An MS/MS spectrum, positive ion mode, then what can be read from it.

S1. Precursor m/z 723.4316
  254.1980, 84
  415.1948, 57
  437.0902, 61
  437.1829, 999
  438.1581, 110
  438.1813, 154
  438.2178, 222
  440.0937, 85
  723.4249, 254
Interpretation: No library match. No confident formula. Retention time: 325 s.

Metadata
Organism listed for the study: Fungi
Mass spectrometer: maXis
Study design: A collection of fungal isolates from varied environments profiled by LC-MS on a maXis instrument for the GNPS platform.
Method: maXis
Project: Fungi Collection
Keywords: Fungi
